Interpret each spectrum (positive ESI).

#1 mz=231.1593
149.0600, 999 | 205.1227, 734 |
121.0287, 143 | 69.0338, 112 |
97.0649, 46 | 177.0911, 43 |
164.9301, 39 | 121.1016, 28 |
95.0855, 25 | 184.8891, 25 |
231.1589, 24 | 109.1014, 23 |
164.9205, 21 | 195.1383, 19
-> Composition C12H23O4+; not identified further. This scan alone may not settle the call. Much of the strong signal is not assigned to this ion. tR 241 s.

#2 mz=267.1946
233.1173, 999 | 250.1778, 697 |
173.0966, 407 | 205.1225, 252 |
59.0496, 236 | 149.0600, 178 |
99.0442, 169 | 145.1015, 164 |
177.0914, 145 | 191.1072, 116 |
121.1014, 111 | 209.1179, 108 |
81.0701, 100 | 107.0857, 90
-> Tentative composition C16H27O3+. This scan alone may not settle the call. Much of the strong signal is not assigned to this ion. tR 242 s.

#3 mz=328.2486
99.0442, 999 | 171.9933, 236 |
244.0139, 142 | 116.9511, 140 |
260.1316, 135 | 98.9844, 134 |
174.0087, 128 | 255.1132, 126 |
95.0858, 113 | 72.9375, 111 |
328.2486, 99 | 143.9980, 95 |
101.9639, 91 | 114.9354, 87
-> Tentative composition C18H34NO4+. tR 248 s.

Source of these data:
Source: Homo sapiens
Instrument: Q Exactive
Study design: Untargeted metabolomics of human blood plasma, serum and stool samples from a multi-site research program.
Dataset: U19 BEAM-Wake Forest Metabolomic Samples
Keywords: Serum, Plasma, Fecal
